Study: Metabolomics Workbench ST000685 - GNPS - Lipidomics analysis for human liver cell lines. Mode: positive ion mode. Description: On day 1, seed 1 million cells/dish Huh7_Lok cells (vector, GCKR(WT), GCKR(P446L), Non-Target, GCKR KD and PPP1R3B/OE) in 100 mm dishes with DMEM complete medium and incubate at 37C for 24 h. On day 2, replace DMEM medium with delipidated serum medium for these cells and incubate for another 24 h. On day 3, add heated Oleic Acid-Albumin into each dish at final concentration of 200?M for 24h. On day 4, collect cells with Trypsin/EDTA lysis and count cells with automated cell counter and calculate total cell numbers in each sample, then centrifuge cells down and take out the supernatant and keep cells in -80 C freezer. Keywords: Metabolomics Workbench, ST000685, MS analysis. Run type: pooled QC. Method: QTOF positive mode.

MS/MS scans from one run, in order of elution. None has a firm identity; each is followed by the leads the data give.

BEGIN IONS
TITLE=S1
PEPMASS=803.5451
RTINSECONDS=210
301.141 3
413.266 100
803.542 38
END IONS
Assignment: Ion formula probably C48H76NaO8+. (p = 0.89)

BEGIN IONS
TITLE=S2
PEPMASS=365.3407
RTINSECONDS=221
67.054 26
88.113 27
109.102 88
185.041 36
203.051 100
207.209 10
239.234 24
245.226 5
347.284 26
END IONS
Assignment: Ion formula probably C24H45O2+. This ion alone may not settle the call.

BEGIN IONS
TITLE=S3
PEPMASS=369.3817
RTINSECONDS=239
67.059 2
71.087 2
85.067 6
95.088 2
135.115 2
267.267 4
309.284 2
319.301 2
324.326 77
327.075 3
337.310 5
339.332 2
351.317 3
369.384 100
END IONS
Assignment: [M+H]+ of C23H48N2O; probably Stearamidopropyl dimethylamine, CCCCCCCCCCCCCCCCCC(=O)NCCCN(C)C or a near isomer. A better scan would help confirm this. (p = 0.72).
Fragment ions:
267.267 C18H35O+ loss of C5H14N2
324.326 C21H42NO+ loss of C2H7N
369.384 C23H49N2O+ (precursor)
Ranked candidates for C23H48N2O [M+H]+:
Stearamidopropyl dimethylamine, CCCCCCCCCCCCCCCCCC(=O)NCCCN(C)C, p=72%
none of these, p=28%

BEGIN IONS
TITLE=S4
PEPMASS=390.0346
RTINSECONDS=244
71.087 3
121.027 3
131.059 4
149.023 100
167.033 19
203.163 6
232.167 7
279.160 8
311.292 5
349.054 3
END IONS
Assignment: Tentative formulas, best first: C10H14N3NaO10P+ (score 0.13, explains 49%).

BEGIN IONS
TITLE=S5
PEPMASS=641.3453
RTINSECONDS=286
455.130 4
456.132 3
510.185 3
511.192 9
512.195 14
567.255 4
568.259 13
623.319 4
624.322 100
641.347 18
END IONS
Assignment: Tentative formulas, best first: C35H49N2O9+ (score 0.28, explains 86%).

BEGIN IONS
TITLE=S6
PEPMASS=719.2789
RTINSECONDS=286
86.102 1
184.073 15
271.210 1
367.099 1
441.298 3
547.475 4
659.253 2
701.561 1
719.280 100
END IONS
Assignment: Mass differences fit C2H4O2 to 659.253. Tentative formulas, best first: C32H47O18+ (score 0.19, explains 62%).

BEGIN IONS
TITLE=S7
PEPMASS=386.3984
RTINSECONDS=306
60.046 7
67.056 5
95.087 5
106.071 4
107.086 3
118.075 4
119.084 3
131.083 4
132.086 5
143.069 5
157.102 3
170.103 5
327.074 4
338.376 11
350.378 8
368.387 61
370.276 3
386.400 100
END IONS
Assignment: Ion formula probably C24H52NO2+. (p = 0.76).
Fragment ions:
107.086 C8H11+
338.376 C23H48N+ loss of CH4O2
350.378 C24H48N+ loss of 2 H2O
368.387 C24H50NO+ loss of H2O
386.400 C24H52NO2+ (precursor)

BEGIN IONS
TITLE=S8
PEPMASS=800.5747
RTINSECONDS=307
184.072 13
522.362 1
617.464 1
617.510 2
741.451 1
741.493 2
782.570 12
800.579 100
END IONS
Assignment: Likely the lipid PC 36:3;O (C44H82NO9P, [M+H]+). (p = 0.82).
Fragment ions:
184.072 C5H15NO4P+
782.570 C44H81NO8P+ loss of H2O
800.579 C44H83NO9P+ (precursor)

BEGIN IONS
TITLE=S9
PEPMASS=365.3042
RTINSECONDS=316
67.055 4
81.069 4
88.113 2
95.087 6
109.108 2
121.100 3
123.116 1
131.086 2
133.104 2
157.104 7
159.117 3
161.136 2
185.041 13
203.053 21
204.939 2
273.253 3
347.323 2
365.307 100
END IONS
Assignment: Small ions: 159.117 C12H15+, 131.086 C10H11+, 95.087 C7H11+, 88.113 C5H14N+, 67.055 C5H7+.

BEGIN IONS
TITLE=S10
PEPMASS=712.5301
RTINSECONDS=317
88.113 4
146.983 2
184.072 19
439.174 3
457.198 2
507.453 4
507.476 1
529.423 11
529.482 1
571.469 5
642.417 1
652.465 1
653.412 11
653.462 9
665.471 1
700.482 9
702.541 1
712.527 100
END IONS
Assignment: Likely formula C40H74NO7P ([M+H]+, ion C40H75NO7P+). (p = 0.73).
Fragment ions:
88.113 C5H14N+
146.983 C4H4O4P+
184.072 C5H15NO4P+
507.453 C29H64O4P+
507.476 C33H63O3+
529.423 C34H57O4+ loss of C6H18NO3P
571.469 C37H63O4+ loss of C3H12NO3P
652.465 C37H67NO6P+ loss of C3H8O
712.527 C40H75NO7P+ (precursor)

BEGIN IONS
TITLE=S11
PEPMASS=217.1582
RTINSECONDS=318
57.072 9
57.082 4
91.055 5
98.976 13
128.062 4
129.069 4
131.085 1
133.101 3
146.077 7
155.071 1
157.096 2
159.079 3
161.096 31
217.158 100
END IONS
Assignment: Mass differences fit C4H8 to 161.096. Small ions: 133.101 C10H13+, 91.055 C7H7+.

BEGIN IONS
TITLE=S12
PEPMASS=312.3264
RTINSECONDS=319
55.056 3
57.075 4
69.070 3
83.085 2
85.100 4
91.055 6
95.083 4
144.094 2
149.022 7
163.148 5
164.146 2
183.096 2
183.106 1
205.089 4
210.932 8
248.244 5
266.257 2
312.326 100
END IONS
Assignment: Ion formula probably C20H42NO+. The call may need more than this one scan.

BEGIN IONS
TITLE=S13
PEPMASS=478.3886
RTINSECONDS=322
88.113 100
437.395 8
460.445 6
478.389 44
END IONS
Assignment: Ion formula probably C29H52NO4+. Likely class: Steroids and steroid derivatives. (p = 0.70).
Fragment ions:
88.113 C5H14N+
478.389 C29H52NO4+ (precursor)

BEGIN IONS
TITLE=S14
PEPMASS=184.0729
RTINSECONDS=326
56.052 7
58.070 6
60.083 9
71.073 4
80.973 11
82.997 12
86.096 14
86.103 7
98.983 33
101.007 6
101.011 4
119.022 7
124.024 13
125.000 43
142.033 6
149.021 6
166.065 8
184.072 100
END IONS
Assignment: Ion formula probably C5H15NO4P+. May be an in-source fragment. (p = 0.82).
Fragment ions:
80.973 H2O3P+ loss of C5H13NO
86.096 C5H12N+ loss of H3PO4
98.983 H4O4P+ loss of C5H11N
125.000 C2H6O4P+ loss of C3H9N
184.072 C5H15NO4P+ (precursor)

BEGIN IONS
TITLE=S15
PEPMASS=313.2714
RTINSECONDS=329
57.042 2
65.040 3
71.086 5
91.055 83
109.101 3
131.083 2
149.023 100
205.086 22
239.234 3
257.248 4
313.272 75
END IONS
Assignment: Ion formula probably C19H37O3+. May be an in-source fragment.

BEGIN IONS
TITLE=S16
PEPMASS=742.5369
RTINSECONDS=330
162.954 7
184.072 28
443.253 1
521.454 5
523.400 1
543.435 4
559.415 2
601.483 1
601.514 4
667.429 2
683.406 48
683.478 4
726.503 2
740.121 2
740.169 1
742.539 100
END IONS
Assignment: Ion formula probably C41H77NO8P+.

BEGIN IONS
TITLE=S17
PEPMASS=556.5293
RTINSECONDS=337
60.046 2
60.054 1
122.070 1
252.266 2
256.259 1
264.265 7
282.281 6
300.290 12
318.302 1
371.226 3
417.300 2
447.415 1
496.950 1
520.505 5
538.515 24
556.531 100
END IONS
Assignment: Likely the lipid Cer 34:0;O3 (C34H69NO4, [M+H]+). (p = 0.74).
Fragment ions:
60.046 C2H6NO+
252.266 C17H34N+
282.281 C18H36NO+
300.290 C18H38NO2+
520.505 C34H66NO2+ loss of 2 H2O
538.515 C34H68NO3+ loss of H2O
556.531 C34H70NO4+ (precursor)

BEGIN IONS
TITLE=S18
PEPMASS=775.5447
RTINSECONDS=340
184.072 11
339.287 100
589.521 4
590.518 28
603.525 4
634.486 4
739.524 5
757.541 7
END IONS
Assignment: Ion formula probably C42H80O10P+.
Fragment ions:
339.287 C21H39O3+
589.521 C38H69O4+ loss of C4H11O6P
739.524 C42H76O8P+ loss of 2 H2O
757.541 C42H78O9P+ loss of H2O

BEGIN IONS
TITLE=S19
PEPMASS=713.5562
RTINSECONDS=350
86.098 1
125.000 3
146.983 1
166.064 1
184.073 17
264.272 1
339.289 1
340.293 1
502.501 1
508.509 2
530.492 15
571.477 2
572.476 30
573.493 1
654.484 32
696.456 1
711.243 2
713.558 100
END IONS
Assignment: Likely formula C38H79N2O6P ([M+Na]+, ion C38H79N2NaO6P+). Likely class: Sphingolipids. (p = 0.90).
Fragment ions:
508.509 C33H66NO2+
654.484 C35H70NNaO6P+ loss of C3H9N
713.558 C38H79N2NaO6P+ (precursor)

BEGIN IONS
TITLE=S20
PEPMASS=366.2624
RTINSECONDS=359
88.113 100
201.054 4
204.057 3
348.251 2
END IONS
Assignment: Ion formula probably C21H36NO4+. A better scan would help confirm this. (p = 0.68).
Fragment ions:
88.113 C5H14N+

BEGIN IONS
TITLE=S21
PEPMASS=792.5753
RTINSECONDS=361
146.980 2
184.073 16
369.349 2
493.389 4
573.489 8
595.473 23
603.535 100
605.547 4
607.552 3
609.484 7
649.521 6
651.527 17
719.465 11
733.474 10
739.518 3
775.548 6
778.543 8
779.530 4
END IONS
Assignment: Likely formula C42H79O10P ([M+NH4]+, ion C42H83NO10P+). Likely class: Glycerophospholipids. (p = 0.76).
Fragment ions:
184.073 C5H15NO4P+
493.389 C30H53O5+
603.535 C39H71O4+ loss of C3H12NO6P
775.548 C42H80O10P+ loss of NH3

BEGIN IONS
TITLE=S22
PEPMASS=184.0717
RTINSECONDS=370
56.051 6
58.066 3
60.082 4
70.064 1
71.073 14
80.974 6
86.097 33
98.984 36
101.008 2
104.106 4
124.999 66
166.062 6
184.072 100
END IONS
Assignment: [M]+ of C5H15NO4P, probably Phosphocholine, C[N+](C)(C)CCOP(=O)([O-])O. (p = 0.81).
Fragment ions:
60.082 C3H10N+ protonated trimethylamine
80.974 H2O3P+ loss of C5H13NO
86.097 C5H12N+ loss of H3PO4
98.984 H4O4P+ loss of C5H11N
104.106 C5H14NO+ choline
124.999 C2H6O4P+ loss of C3H9N
166.062 C5H13NO3P+ loss of H2O
184.072 C5H15NO4P+ (precursor)
Ranked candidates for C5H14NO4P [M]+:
Phosphocholine, C[N+](C)(C)CCOP(=O)([O-])O, p=81%
none of these, p=19%

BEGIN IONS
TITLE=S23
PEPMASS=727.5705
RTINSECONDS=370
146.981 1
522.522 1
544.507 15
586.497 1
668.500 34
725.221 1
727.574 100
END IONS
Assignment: Likely formula C39H81N2O6P ([M+Na]+, ion C39H81N2NaO6P+). Likely class: Sphingolipids. A better scan would help confirm this. (p = 0.79).
Fragment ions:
668.500 C36H72NNaO6P+ loss of C3H9N
727.574 C39H81N2NaO6P+ (precursor)

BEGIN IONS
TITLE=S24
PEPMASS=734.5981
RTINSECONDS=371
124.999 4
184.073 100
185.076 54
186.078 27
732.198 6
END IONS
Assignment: Likely formula C41H84NO7P ([M+H]+, ion C41H85NO7P+). Likely class: Glycerophospholipids. (p = 0.84).
Fragment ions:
124.999 C2H6O4P+
184.073 C5H15NO4P+

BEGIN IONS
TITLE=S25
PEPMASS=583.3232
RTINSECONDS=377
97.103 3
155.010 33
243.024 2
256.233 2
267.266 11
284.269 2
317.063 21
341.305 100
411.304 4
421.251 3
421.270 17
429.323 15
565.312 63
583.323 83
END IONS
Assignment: Likely the lipid LPI 18:0 (C27H53O12P, [M+H-H2O]+). (p = 0.83).
Fragment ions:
155.010 C3H8O5P+
267.266 C18H35O+
341.305 C21H41O3+
411.304 C24H44O3P+ loss of C3H8O8
421.270 C21H42O6P+ loss of C6H10O5
429.323 C24H45O6+ loss of C3H7O5P
565.312 C27H50O10P+ loss of H2O
583.323 C27H52O11P+ (precursor)
